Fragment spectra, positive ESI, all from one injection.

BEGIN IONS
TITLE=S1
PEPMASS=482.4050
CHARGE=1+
59.0912 4
85.8966 5
87.0442 8 C4H7O2+
89.0597 100
90.9766 14
96.9828 5
115.1365 5
133.0861 59
134.0897 5
146.8795 5
156.8496 4
158.9643 10
177.1122 9
195.1225 5 C8H19O5+
205.7796 4
209.7603 4
223.0607 4
226.9514 11
238.0473 4
240.2318 7 C15H30NO+
248.2000 5
255.2320 6 C16H31O2+
283.1750 40 C12H27O7+
284.1794 6
304.7110 5
327.7440 5
366.0815 5
370.2742 6
END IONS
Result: Ion C25H56NO7+, likely [M+NH4]+ of C25H52O7; structure open. Eluted at 410 s.
Possible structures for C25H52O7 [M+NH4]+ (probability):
CCCCCCCCCCCCCOCCOCCOCCOCCOCCOCCO, p=23%
CCCCCCCCCCCC(C)OCCOCCOCCOCCOCCOCCO (in silico), p=9%
not listed, p=68%

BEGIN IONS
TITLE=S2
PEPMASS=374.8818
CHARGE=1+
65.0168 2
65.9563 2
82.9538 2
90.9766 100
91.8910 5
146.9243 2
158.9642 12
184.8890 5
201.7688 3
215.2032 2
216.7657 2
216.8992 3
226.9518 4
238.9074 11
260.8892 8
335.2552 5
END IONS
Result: Likely inorganic or metal-containing ion. Eluted at 411 s.

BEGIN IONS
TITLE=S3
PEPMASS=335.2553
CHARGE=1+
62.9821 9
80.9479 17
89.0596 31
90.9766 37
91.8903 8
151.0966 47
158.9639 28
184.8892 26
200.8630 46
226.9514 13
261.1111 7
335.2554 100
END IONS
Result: The ion is C19H36NaO3+. This ion alone may not settle the call. Some main peaks are unassigned, so the spectrum may be mixed. Eluted at 411 s.

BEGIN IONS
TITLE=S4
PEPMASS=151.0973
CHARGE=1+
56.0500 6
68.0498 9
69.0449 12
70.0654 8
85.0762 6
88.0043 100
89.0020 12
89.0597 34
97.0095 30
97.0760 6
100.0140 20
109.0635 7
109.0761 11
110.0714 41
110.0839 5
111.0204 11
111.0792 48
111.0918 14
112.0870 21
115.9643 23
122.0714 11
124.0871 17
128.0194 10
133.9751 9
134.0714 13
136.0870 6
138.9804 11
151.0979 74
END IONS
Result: Tentative composition C7H11N4+. A better scan would help confirm this. Eluted at 413 s.

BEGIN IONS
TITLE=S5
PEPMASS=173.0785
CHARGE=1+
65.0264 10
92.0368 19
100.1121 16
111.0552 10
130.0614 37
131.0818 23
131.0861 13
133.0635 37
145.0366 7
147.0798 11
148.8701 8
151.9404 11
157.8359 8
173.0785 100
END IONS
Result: Tentative composition C6H14NaO4+. This ion alone may not settle the call. Eluted at 413 s.

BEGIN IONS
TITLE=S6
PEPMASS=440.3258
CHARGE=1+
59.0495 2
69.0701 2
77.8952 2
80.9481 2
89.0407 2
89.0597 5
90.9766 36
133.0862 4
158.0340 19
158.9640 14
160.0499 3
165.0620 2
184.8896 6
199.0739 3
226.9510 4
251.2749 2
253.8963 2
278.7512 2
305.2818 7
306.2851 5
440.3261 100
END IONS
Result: Low-mass fragments fit 133.0862 C6H13O3+, 89.0597 C4H9O2+, 69.0701 C5H9+. No confident formula. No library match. Eluted at 414 s.

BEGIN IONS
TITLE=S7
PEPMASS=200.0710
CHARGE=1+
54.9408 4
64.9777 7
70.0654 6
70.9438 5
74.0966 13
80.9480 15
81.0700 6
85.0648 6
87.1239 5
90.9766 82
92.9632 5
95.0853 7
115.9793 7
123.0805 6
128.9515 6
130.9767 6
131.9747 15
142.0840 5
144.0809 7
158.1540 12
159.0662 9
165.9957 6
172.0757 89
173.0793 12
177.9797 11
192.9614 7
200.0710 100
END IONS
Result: Precursor loses CO to 172.0757. Low-mass fragments fit 144.0809 C10H10N+, 123.0805 C8H11O+. No confident formula. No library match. Eluted at 415 s.

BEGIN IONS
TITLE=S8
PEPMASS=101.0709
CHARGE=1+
56.0499 1
58.0655 2
59.0608 100 C2H7N2+
60.0448 16 C2H6NO+
60.0641 2
74.0966 1
101.0710 6 C4H9N2O+ (precursor)
END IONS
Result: Ion C4H9N2O+, likely [M+H]+ of C4H8N2O; structure open. Likely class: Carboxylic acids and derivatives. Eluted at 415 s.
Possible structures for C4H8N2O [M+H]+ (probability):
N-(1-aminoethylidene)acetamide, CC(=O)N=C(C)N, p=20%
N-(methyliminomethyl)acetamide, CN=CNC(C)=O, p=5%
not listed, p=75%

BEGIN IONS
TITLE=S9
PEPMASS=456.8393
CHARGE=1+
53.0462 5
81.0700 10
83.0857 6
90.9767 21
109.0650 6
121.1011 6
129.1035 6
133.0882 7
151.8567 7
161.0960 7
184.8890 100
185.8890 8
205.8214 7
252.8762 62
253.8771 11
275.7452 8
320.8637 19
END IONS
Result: Likely inorganic or metal-containing ion. Eluted at 416 s.

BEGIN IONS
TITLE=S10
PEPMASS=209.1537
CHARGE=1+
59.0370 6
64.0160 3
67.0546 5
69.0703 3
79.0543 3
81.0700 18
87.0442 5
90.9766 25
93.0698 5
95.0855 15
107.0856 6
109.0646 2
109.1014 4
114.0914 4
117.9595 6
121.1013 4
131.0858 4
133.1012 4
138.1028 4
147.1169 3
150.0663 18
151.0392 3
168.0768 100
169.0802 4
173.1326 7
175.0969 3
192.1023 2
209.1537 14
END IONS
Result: Tentative composition C13H21O2+. Some main peaks are unassigned, so the spectrum may be mixed. Eluted at 418 s.

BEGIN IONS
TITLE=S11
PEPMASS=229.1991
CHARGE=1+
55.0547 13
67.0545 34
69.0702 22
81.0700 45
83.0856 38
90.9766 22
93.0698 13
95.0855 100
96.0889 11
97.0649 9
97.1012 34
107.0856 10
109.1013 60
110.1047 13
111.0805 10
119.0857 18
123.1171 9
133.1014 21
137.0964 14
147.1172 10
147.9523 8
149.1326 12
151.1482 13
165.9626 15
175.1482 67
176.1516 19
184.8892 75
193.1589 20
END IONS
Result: The ion is C13H26NO2+. Likely class: Fatty Acyls. What was isolated is the M+1 isotope of that ion. Eluted at 418 s.

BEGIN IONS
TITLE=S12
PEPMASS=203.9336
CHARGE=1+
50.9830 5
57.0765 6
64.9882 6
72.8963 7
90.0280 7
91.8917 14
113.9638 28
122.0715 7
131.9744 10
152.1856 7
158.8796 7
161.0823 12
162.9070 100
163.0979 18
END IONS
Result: Likely inorganic or metal-containing ion. A better scan would help confirm this. Eluted at 420 s.

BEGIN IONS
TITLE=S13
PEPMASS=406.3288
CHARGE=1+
78.9820 4
81.0188 8
82.0487 4
89.0597 36
90.9766 21
95.0854 5 C7H11+
101.9010 5
133.0863 15
154.0191 4
184.8891 10
195.1230 36
276.1541 5
360.3234 82 C22H43NNaO+
361.3264 21
406.3285 100 C23H45NNaO3+ (precursor)
END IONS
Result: Ion C23H45NNaO3+, likely [M+Na]+ of C23H45NO3; structure open. This ion alone may not settle the call. Eluted at 421 s.

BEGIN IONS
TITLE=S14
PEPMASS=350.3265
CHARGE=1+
57.0703 6 C4H9+
72.9409 4
89.0597 72
90.9766 24
91.8919 9
120.0915 4
127.0389 4
133.0861 12
141.9204 4
151.0966 100 C6H15O4+
152.0995 6
171.9002 4
179.8205 4
184.8889 6
188.1184 4
262.0414 4
END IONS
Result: Ion C19H44NO4+, likely [M+NH4]+ of C19H40O4; structure open. Likely class: Organooxygen compounds. A better scan would help confirm this. Eluted at 422 s.
Possible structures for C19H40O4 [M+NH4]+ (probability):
2-[2-(2-tridecoxyethoxy)ethoxy]ethanol, CCCCCCCCCCCCCOCCOCCOCCO, p=42%
2-[2-(2-tridecan-2-yloxyethoxy)ethoxy]ethanol, CCCCCCCCCCCC(C)OCCOCCOCCO, p=5%
2-[2-[2-(11-methyldodecoxy)ethoxy]ethoxy]ethanol, CC(C)CCCCCCCCCCOCCOCCOCCO, p=3%
not listed, p=50%

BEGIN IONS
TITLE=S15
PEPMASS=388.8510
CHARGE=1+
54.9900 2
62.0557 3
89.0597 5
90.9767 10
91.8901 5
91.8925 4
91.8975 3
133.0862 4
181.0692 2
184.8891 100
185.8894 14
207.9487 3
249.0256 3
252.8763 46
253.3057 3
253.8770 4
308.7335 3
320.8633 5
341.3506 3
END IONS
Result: Likely inorganic or metal-containing ion. Eluted at 423 s.

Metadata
Organism or sample type: Homo sapiens
Instrument: Q Exactive
Study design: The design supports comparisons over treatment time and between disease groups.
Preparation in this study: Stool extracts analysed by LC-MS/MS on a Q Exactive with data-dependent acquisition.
Time: week 14
Material: feces
Clinical group: ulcerative colitis
Study: Untargeted Metabolomics Samples UCSD
